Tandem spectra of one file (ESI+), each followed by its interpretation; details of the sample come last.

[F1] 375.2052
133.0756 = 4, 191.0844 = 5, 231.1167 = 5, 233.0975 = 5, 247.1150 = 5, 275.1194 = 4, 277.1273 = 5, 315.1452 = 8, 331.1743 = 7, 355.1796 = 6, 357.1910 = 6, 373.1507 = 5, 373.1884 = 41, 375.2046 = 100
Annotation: Fragments with one fitting formula: 133.0756 C8H9N2+. Formula: undetermined. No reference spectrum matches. Observed at 2.5 min.

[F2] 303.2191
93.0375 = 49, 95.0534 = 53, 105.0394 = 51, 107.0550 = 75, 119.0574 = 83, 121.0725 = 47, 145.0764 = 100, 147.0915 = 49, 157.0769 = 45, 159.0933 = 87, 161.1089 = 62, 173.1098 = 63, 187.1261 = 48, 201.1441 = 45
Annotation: Fragments with one fitting formula: 147.0915 C9H11N2+, 145.0764 C9H9N2+. Formula: undetermined. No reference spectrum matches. Observed at 2.6 min.

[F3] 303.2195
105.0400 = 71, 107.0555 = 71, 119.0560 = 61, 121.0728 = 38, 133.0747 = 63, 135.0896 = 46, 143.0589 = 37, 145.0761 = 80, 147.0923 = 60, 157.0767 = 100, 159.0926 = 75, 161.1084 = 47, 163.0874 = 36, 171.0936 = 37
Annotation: Fragments with one fitting formula: 145.0761 C9H9N2+. Formula: undetermined. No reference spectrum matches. Observed at 2.6 min.

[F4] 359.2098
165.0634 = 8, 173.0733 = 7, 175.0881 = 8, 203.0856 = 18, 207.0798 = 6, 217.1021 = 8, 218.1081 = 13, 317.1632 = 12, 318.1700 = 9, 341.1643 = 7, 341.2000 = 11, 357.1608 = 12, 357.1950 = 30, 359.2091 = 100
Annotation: Precursor loses C3H6 to 317.1632. Formula: undetermined. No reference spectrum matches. Observed at 2.6 min.

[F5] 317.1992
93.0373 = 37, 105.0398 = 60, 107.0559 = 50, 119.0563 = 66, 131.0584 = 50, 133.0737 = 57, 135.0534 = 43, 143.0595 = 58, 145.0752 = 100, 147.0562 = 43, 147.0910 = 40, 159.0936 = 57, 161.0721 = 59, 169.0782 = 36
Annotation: Formula: undetermined. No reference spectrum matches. Observed at 2.6 min.

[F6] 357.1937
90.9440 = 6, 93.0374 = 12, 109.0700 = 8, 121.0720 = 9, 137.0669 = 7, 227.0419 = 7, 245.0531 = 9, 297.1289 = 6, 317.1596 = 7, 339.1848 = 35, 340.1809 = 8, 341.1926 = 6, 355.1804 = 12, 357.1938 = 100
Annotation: Formula: undetermined. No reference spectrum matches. Observed at 2.7 min.

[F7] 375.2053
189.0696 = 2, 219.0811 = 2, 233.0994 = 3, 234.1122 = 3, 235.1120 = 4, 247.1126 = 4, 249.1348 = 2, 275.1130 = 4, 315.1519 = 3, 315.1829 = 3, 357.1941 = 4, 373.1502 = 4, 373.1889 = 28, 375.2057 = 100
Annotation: Precursor loses H2O to 357.1941, C2H4O2 to 315.1829. Formula: undetermined. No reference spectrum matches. Observed at 2.8 min.

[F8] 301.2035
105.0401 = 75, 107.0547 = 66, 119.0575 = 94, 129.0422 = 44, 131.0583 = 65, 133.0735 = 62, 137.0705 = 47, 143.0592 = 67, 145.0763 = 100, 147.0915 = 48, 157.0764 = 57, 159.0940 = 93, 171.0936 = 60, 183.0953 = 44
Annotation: Fragments with one fitting formula: 157.0764 C10H9N2+, 147.0915 C9H11N2+, 145.0763 C9H9N2+. Formula: undetermined. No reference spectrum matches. Observed at 2.8 min.

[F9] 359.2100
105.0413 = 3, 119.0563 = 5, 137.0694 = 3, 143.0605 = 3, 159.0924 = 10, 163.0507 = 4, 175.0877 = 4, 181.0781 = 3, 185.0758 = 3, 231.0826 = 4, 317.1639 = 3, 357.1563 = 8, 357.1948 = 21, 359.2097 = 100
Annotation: Fragments with one fitting formula: 143.0605 C9H7N2+. Formula: undetermined. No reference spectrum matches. Observed at 2.8 min.

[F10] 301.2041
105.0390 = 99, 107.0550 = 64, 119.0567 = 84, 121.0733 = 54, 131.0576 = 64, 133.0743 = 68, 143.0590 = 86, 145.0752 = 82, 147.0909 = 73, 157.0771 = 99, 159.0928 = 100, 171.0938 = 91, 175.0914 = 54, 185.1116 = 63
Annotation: Formula: undetermined. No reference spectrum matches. Observed at 2.8 min.

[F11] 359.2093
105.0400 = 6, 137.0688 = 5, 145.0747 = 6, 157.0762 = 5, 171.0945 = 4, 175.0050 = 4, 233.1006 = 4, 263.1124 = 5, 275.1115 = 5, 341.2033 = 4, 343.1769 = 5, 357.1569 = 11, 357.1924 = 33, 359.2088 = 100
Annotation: Fragments with one fitting formula: 157.0762 C10H9N2+. Formula: undetermined. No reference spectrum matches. Observed at 2.8 min.

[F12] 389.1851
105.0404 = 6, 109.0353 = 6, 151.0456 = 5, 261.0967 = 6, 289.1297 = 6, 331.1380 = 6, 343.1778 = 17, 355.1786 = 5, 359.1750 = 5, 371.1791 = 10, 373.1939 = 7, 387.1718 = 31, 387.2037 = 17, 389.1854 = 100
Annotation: Precursor loses CH2O to 359.1750, CH2O2 to 343.1778. Formula: undetermined. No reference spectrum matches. Observed at 2.9 min.

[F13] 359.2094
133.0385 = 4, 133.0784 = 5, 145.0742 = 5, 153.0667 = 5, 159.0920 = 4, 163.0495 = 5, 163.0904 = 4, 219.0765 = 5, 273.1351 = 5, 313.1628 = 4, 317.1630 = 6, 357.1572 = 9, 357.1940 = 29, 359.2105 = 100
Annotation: Precursor loses C3H6 to 317.1630. Fragments with one fitting formula: 159.0920 C10H11N2+. Formula: undetermined. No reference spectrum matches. Observed at 2.9 min.

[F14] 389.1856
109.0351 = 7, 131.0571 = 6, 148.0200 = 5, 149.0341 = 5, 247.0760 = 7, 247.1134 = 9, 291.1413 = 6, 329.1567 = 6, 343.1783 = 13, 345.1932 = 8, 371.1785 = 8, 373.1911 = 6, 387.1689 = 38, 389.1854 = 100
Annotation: Precursor loses CH2O2 to 343.1783. Formula: undetermined. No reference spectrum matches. Observed at 2.9 min.

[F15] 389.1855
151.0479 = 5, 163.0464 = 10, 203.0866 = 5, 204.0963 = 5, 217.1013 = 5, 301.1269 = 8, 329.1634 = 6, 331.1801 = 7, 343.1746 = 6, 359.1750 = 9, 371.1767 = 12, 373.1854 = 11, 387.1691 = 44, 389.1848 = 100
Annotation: Precursor loses CH2O to 359.1750, C2H4O2 to 329.1634. Formula: undetermined. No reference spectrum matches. Observed at 2.9 min.

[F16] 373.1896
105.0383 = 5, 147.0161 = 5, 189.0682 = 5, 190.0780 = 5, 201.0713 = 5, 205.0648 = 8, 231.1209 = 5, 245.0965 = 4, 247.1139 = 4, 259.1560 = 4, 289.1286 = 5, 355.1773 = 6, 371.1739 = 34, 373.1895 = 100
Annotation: Precursor loses H2O to 355.1773. Tentative formulas, best first: C17H30N2O5P+ 0.09. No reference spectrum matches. Observed at 2.9 min.

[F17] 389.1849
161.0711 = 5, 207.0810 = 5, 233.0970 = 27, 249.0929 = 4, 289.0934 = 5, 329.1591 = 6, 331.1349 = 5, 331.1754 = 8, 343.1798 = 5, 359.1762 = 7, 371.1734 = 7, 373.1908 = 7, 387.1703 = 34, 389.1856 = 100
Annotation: Precursor loses H2O to 371.1734, CH2O2 to 343.1798. Formula: undetermined. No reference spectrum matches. Observed at 3.0 min.

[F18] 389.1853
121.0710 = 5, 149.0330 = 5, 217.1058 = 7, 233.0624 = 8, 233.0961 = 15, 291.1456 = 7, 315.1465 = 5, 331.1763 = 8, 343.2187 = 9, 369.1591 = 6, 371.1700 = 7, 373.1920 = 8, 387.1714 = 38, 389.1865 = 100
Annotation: Formula: undetermined. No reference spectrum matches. Observed at 3.0 min.

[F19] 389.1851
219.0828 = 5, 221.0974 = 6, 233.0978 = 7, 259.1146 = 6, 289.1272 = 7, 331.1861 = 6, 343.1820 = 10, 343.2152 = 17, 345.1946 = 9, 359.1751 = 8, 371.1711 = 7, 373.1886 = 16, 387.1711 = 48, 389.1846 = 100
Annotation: Precursor loses CO2 to 345.1946. Formula: undetermined. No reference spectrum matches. Observed at 3.1 min.

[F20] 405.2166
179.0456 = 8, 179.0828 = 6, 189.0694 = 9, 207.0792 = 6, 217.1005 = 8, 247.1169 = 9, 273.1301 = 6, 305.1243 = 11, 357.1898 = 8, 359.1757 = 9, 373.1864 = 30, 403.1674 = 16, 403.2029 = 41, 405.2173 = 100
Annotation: Formula: undetermined. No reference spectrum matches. Observed at 3.1 min.

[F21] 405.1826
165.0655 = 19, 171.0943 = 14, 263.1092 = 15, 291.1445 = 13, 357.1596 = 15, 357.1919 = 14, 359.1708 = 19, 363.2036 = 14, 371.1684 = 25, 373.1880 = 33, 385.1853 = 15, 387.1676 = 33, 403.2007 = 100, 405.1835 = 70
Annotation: Formula: undetermined. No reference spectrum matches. Observed at 3.1 min.

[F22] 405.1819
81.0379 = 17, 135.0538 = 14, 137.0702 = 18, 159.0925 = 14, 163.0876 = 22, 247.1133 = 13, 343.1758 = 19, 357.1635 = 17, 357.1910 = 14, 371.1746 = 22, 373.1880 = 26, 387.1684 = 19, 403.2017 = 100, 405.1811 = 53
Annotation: Ion formula probably C24H25N2O4+. Observed at 3.2 min.

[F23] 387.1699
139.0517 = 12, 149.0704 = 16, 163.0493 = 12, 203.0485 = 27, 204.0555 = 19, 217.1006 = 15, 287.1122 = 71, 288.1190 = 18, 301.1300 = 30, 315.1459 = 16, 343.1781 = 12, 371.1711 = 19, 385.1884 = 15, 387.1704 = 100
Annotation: Formula: undetermined. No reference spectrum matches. Observed at 3.2 min.

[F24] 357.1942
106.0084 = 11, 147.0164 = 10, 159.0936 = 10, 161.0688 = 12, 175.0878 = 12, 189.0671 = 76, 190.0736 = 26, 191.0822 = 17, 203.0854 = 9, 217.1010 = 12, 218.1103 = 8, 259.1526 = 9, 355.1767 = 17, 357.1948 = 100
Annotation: Tentative formulas, best first: C17H30N2O4P+ 0.16. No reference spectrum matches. Observed at 3.2 min.

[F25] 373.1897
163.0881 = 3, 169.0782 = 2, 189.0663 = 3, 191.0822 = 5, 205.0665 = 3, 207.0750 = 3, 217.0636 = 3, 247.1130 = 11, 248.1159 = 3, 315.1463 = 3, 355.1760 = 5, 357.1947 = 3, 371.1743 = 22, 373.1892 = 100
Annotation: Tentative formulas, best first: C17H30N2O5P+ 0.10. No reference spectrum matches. Observed at 3.2 min.

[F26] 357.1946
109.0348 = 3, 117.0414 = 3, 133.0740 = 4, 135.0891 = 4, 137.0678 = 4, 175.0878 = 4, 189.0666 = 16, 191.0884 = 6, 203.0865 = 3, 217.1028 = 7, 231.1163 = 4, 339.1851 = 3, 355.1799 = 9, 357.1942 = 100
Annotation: Formula: undetermined. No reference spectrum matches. Observed at 3.2 min.

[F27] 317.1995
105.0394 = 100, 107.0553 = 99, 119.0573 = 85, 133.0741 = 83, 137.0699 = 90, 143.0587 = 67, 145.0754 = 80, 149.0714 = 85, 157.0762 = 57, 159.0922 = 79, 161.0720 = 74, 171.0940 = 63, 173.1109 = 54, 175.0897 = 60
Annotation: Fragments with one fitting formula: 159.0922 C10H11N2+, 157.0762 C10H9N2+. Formula: undetermined. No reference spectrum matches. Observed at 3.2 min.

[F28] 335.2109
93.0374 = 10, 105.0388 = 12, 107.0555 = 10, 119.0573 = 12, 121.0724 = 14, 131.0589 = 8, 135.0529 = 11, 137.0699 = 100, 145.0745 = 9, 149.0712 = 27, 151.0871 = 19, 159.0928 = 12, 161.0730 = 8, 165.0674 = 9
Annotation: Fragments with one fitting formula: 151.0871 C8H11N2O+. Formula: undetermined. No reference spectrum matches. Observed at 3.3 min.

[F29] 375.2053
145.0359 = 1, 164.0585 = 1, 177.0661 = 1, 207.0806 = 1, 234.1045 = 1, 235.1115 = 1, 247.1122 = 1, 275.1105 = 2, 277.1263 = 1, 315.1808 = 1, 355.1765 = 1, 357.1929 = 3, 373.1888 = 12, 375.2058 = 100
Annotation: Precursor loses H2O to 357.1929. Formula: undetermined. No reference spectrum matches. Observed at 3.3 min.

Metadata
Mass spectrometer: maXis
Study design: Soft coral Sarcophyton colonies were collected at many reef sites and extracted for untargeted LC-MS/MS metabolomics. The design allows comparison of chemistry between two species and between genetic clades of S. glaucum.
This injection: method: C18 reverse phase, ESI positive, maXis; extract: dichloromethane-methanol (1:1); run type: standard
Dataset: Sarcophyton coral samples from Palau
